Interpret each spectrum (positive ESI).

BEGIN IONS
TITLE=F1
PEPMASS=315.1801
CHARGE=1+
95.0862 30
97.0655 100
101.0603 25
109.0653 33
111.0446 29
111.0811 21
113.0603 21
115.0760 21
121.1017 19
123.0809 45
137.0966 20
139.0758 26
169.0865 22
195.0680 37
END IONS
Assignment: Ion formula probably C16H27O6+. tR 8.6 min.
Fragment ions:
  95.0862 = C7H11+
  97.0655 = C6H9O+
  101.0603 = C5H9O2+
  109.0653 = C7H9O+
  111.0446 = C6H7O2+
  111.0811 = C7H11O+
  113.0603 = C6H9O2+
  115.0760 = C6H11O2+
  121.1017 = C9H13+
  123.0809 = C8H11O+
  137.0966 = C9H13O+
  139.0758 = C8H11O2+
  169.0865 = C9H13O3+

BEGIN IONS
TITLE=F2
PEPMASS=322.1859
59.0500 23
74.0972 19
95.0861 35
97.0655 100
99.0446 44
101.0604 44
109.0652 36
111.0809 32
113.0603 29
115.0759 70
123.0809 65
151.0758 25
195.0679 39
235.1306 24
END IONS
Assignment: Likely formula C14H24O7 ([M+NH4]+, ion C14H28NO7+). tR 8.6 min.
Fragment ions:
  59.0500 = C3H7O+
  95.0861 = C7H11+
  97.0655 = C6H9O+
  99.0446 = C5H7O2+
  101.0604 = C5H9O2+
  109.0652 = C7H9O+
  111.0809 = C7H11O+
  113.0603 = C6H9O2+
  115.0759 = C6H11O2+
  123.0809 = C8H11O+
  151.0758 = C9H11O2+

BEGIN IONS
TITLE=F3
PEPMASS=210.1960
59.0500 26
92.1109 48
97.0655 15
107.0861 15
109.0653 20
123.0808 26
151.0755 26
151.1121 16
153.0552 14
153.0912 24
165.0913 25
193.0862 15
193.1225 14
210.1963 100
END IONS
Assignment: Small ions: 107.0861 C8H11+. tR 8.6 min.

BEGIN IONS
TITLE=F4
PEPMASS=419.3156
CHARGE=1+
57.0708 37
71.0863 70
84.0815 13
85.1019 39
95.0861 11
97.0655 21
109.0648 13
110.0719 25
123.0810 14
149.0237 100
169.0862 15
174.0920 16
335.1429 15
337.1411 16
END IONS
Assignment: Small ions: 123.0810 C8H11O+, 110.0719 C5H8N3+, 97.0655 C6H9O+, 95.0861 C7H11+, 85.1019 C6H13+, 84.0815 C5H10N+, 71.0863 C5H11+, 57.0708 C4H9+. Commonly read as 110.0719 (histidine immonium), though other structures fit. tR 8.6 min.

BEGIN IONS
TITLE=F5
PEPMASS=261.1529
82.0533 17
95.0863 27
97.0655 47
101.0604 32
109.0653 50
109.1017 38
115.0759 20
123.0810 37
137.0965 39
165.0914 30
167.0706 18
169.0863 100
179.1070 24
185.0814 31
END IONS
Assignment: Likely formula C12H18O5 ([M+NH4]+, ion C12H22NO5+). What was isolated is the M+1 isotope of that ion. tR 8.6 min.

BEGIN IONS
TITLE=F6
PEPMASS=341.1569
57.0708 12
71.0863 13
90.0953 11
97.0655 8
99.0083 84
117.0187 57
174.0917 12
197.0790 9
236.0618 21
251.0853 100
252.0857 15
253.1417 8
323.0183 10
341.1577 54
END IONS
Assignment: Ion formula probably C15H26NaO7+. Another ion of the same compound would help confirm this. tR 8.6 min.
Fragment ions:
  57.0708 = C4H9+
  71.0863 = C5H11+
  97.0655 = C6H9O+
  99.0083 = C4H3O3+
  117.0187 = C4H5O4+
  197.0790 = C8H14NaO4+
  253.1417 = C12H22NaO4+ (loss of C3H4O3)
  341.1577 = C15H26NaO7+ (precursor)

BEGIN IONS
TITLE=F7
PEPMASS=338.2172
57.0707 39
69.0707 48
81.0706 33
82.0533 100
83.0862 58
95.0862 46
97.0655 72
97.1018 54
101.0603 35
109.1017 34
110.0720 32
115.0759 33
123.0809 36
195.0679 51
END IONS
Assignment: Small ions: 123.0809 C8H11O+, 115.0759 C6H11O2+, 110.0720 C5H8N3+, 109.1017 C8H13+, 101.0603 C5H9O2+, 97.1018 C7H13+, 97.0655 C6H9O+, 95.0862 C7H11+, 83.0862 C6H11+, 81.0706 C6H9+, 69.0707 C5H9+, 57.0707 C4H9+. Commonly read as 110.0720 (histidine immonium), though other structures fit. tR 8.6 min.

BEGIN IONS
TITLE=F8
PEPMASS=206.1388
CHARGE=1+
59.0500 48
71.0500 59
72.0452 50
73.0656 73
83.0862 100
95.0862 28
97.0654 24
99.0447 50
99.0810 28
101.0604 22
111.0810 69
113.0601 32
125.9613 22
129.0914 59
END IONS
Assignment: Ion formula probably C9H20NO4+. tR 8.6 min.
Fragment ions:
  59.0500 = C3H7O+
  71.0500 = C4H7O+
  72.0452 = C3H6NO+
  73.0656 = C4H9O+
  83.0862 = C6H11+
  95.0862 = C7H11+
  97.0654 = C6H9O+
  99.0447 = C5H7O2+
  99.0810 = C6H11O+
  101.0604 = C5H9O2+
  111.0810 = C7H11O+ (loss of C2H9NO3)
  113.0601 = C6H9O2+ (loss of C3H11NO2)
  129.0914 = C7H13O2+ (loss of C2H7NO2)

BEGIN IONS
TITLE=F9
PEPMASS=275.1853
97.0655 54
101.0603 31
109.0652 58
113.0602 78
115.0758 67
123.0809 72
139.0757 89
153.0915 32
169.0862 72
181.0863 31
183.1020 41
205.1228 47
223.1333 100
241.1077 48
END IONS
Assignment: Ion formula probably C14H27O5+. tR 8.6 min.
Fragment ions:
  97.0655 = C6H9O+
  101.0603 = C5H9O2+
  109.0652 = C7H9O+
  113.0602 = C6H9O2+
  115.0758 = C6H11O2+
  123.0809 = C8H11O+
  139.0757 = C8H11O2+
  205.1228 = C13H17O2+ (loss of CH10O3)
  223.1333 = C13H19O3+ (loss of CH8O2)
Possible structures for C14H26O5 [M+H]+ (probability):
  diethyl 2-butyl-2-(2-methoxyethyl)propanedioate, CCCCC(CCOC)(C(=O)OCC)C(=O)OCC: 13%
  something else: 87%

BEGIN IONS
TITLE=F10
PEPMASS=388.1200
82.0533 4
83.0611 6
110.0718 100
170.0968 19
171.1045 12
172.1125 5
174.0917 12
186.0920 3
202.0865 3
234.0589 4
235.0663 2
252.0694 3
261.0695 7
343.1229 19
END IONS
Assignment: Small ions: 172.1125 C12H14N+, 110.0718 C5H8N3+, 83.0611 C4H7N2+. Commonly read as 110.0718 (histidine immonium), though other structures fit. tR 8.6 min.

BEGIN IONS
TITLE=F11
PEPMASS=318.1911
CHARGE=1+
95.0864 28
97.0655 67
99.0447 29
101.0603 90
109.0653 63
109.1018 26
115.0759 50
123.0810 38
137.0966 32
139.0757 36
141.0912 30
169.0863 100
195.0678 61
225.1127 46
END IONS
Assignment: Likely formula C15H24O6 ([M+NH4]+, ion C15H28NO6+). tR 8.6 min.
Fragment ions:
  95.0864 = C7H11+
  97.0655 = C6H9O+
  99.0447 = C5H7O2+
  101.0603 = C5H9O2+
  109.0653 = C7H9O+
  109.1018 = C8H13+
  115.0759 = C6H11O2+
  123.0810 = C8H11O+
  137.0966 = C9H13O+
  139.0757 = C8H11O2+
  141.0912 = C8H13O2+
  169.0863 = C9H13O3+
  225.1127 = C12H17O4+ (loss of C3H11NO2)

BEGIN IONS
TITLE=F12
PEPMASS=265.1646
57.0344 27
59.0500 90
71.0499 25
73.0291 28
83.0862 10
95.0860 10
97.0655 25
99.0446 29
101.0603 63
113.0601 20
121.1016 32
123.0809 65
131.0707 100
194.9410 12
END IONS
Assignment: Likely formula C12H24O6 ([M+H]+, ion C12H25O6+). tR 8.6 min.
Fragment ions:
  57.0344 = C3H5O+
  59.0500 = C3H7O+
  71.0499 = C4H7O+
  73.0291 = C3H5O2+
  83.0862 = C6H11+
  95.0860 = C7H11+
  97.0655 = C6H9O+
  99.0446 = C5H7O2+
  101.0603 = C5H9O2+
  113.0601 = C6H9O2+
  121.1016 = C9H13+
  123.0809 = C8H11O+
  131.0707 = C6H11O3+

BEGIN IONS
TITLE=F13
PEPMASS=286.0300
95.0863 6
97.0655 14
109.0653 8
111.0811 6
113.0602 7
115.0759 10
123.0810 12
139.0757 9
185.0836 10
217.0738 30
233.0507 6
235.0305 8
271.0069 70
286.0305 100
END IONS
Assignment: Ranked ion formulas (unconfirmed): C12H13ClNO3S+ (83% of fragment height). tR 8.6 min.

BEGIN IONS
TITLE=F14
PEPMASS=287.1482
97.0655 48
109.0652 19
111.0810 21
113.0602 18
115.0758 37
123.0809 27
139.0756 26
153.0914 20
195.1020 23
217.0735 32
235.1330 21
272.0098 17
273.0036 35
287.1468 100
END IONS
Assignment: Ion formula probably C12H24NaO6+. Another ion of the same compound would help confirm this. tR 8.6 min.
Fragment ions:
  97.0655 = C6H9O+
  109.0652 = C7H9O+
  111.0810 = C7H11O+
  113.0602 = C6H9O2+
  115.0758 = C6H11O2+
  123.0809 = C8H11O+
  139.0756 = C8H11O2+
  153.0914 = C9H13O2+
  195.1020 = C11H15O3+ (loss of CH9NaO3)
  287.1468 = C12H24NaO6+ (precursor)

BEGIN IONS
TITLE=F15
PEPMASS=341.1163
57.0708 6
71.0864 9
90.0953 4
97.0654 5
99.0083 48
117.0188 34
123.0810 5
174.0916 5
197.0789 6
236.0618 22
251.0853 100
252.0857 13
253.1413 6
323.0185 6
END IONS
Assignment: Small ions: 99.0083 C4H3O3+, 71.0864 C5H11+, 57.0708 C4H9+. Ranked ion formulas (unconfirmed): C15H21N2O5S+ (76% of fragment height). tR 8.6 min.

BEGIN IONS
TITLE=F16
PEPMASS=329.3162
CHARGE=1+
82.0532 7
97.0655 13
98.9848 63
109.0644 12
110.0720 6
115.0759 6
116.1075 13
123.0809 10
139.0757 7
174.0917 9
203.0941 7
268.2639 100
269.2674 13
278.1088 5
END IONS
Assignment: Ion formula probably C19H41N2O2+. tR 8.6 min.
Fragment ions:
  97.0655 = C6H9O+
  109.0644 = C7H9O+
  115.0759 = C6H11O2+
  116.1075 = C6H14NO+
  123.0809 = C8H11O+
  139.0757 = C8H11O2+
  268.2639 = C17H34NO+ (loss of C2H7NO)
Possible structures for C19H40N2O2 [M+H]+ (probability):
  N,N-dimethyl-3-(tetradecanoylamino)propan-1-amine oxide, CCCCCCCCCCCCCC(=O)NCCC[N+](C)(C)[O-]: 30%
  something else: 70%

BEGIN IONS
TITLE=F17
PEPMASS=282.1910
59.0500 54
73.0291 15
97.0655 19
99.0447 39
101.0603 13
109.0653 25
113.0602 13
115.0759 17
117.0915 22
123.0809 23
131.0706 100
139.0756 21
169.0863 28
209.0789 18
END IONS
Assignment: Ion formula probably C12H28NO6+. Another ion of the same compound would help confirm this. tR 8.6 min.
Fragment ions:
  59.0500 = C3H7O+
  73.0291 = C3H5O2+
  97.0655 = C6H9O+
  99.0447 = C5H7O2+
  101.0603 = C5H9O2+
  109.0653 = C7H9O+
  113.0602 = C6H9O2+
  115.0759 = C6H11O2+
  117.0915 = C6H13O2+
  123.0809 = C8H11O+
  131.0706 = C6H11O3+
  139.0756 = C8H11O2+
  169.0863 = C9H13O3+

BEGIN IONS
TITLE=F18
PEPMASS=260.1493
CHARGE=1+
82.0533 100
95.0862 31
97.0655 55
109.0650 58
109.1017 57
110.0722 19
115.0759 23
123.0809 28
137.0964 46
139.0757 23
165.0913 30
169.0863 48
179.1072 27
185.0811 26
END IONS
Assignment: Likely formula C12H18O5 ([M+NH4]+, ion C12H22NO5+). tR 8.6 min.
Fragment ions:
  95.0862 = C7H11+
  97.0655 = C6H9O+
  109.0650 = C7H9O+
  109.1017 = C8H13+
  115.0759 = C6H11O2+
  123.0809 = C8H11O+
  137.0964 = C9H13O+
  139.0757 = C8H11O2+
  165.0913 = C10H13O2+ (loss of C2H9NO3)
  169.0863 = C9H13O3+ (loss of C3H9NO2)
  179.1072 = C11H15O2+ (loss of CH7NO3)
  185.0811 = C9H13O4+ (loss of C3H9NO)

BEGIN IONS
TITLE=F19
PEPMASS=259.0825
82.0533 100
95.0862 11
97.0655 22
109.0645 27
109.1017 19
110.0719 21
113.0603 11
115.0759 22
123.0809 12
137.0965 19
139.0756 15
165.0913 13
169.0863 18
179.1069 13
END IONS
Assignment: Small ions: 123.0809 C8H11O+, 115.0759 C6H11O2+, 113.0603 C6H9O2+, 110.0719 C5H8N3+, 97.0655 C6H9O+, 95.0862 C7H11+. Commonly read as 110.0719 (histidine immonium), though other structures fit. Ranked ion formulas (unconfirmed): C12H11N4O3+ (57% of fragment height). tR 8.6 min.

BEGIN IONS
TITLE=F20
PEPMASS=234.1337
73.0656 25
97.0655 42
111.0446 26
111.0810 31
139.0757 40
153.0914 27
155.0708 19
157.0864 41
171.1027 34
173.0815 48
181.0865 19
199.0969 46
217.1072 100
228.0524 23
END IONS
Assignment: Likely formula C10H16O5 ([M+NH4]+, ion C10H20NO5+). tR 8.6 min.
Fragment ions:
  73.0656 = C4H9O+
  97.0655 = C6H9O+
  111.0446 = C6H7O2+
  111.0810 = C7H11O+
  139.0757 = C8H11O2+ (loss of C2H9NO3)
  153.0914 = C9H13O2+ (loss of CH7NO3)
  155.0708 = C8H11O3+ (loss of C2H9NO2)
  157.0864 = C8H13O3+ (loss of C2H7NO2)
  173.0815 = C8H13O4+ (loss of C2H7NO)
  181.0865 = C10H13O3+ (loss of 2 H2O + NH3)
  199.0969 = C10H15O4+ (loss of H2O + NH3)

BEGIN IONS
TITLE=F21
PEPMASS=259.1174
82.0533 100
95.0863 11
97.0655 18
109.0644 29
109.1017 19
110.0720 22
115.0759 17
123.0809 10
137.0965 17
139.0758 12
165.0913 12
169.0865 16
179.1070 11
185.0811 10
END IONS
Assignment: Losses from the precursor: C6H10O5 to 97.0655. Small ions: 123.0809 C8H11O+, 115.0759 C6H11O2+, 110.0720 C5H8N3+, 109.1017 C8H13+, 97.0655 C6H9O+, 95.0863 C7H11+. Commonly read as 110.0720 (histidine immonium), though other structures fit. tR 8.6 min.

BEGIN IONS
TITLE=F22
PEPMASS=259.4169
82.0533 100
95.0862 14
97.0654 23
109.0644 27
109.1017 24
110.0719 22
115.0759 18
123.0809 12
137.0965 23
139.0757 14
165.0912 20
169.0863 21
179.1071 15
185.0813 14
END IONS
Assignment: Unknown. tR 8.6 min.

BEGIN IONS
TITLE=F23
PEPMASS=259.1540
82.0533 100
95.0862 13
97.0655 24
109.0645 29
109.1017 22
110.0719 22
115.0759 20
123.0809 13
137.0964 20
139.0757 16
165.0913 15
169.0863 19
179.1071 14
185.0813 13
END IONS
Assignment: Small ions: 123.0809 C8H11O+, 115.0759 C6H11O2+, 110.0719 C5H8N3+, 109.1017 C8H13+, 97.0655 C6H9O+, 95.0862 C7H11+. Commonly read as 110.0719 (histidine immonium), though other structures fit. tR 8.6 min.

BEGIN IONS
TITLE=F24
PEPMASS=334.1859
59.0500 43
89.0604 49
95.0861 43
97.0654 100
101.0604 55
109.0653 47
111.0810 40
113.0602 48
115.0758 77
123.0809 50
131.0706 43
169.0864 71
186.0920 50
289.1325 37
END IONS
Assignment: Ion formula probably C15H28NO7+. tR 8.6 min.
Fragment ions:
  59.0500 = C3H7O+
  89.0604 = C4H9O2+
  95.0861 = C7H11+
  97.0654 = C6H9O+
  101.0604 = C5H9O2+
  109.0653 = C7H9O+
  111.0810 = C7H11O+
  113.0602 = C6H9O2+
  115.0758 = C6H11O2+
  123.0809 = C8H11O+
  131.0706 = C6H11O3+
  169.0864 = C9H13O3+
  186.0920 = C12H12NO+

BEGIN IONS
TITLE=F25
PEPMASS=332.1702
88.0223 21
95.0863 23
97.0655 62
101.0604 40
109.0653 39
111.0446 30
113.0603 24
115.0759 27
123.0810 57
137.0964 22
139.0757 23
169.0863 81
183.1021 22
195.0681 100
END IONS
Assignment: Ion formula probably C15H26NO7+. tR 8.7 min.
Fragment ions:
  95.0863 = C7H11+
  97.0655 = C6H9O+
  101.0604 = C5H9O2+
  109.0653 = C7H9O+
  111.0446 = C6H7O2+
  113.0603 = C6H9O2+
  115.0759 = C6H11O2+
  123.0810 = C8H11O+
  137.0964 = C9H13O+
  139.0757 = C8H11O2+
  169.0863 = C9H13O3+
  183.1021 = C10H15O3+

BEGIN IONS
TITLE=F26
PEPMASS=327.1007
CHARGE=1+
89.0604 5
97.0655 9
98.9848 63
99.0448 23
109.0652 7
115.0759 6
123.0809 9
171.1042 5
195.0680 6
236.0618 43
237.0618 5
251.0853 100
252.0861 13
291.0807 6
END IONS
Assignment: Small ions: 123.0809 C8H11O+, 115.0759 C6H11O2+, 109.0652 C7H9O+, 99.0448 C5H7O2+, 97.0655 C6H9O+, 89.0604 C4H9O2+. tR 8.7 min.

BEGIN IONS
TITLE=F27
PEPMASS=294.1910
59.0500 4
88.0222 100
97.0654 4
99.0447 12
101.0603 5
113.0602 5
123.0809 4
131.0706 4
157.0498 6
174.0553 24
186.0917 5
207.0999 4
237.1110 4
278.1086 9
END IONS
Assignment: Small ions: 101.0603 C5H9O2+. tR 8.7 min.

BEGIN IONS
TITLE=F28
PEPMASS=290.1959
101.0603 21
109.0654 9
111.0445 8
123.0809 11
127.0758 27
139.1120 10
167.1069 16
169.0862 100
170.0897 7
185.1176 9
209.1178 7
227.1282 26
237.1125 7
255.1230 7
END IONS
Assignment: Ion formula probably C14H28NO5+. Much of the strong signal is not assigned to this ion. tR 8.7 min.

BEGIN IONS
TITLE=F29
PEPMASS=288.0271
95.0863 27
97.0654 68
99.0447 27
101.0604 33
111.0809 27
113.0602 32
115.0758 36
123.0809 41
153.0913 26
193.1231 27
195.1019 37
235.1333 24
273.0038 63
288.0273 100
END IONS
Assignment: Small ions: 123.0809 C8H11O+, 113.0602 C6H9O2+, 101.0604 C5H9O2+, 99.0447 C5H7O2+, 97.0654 C6H9O+. Ranked ion formulas (unconfirmed): C11H11ClNO6+ (67% of fragment height). tR 8.7 min.

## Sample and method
Source given for the study: environmental samples
Method: amino acid targeted analysis
Material: fracking fluid
Study: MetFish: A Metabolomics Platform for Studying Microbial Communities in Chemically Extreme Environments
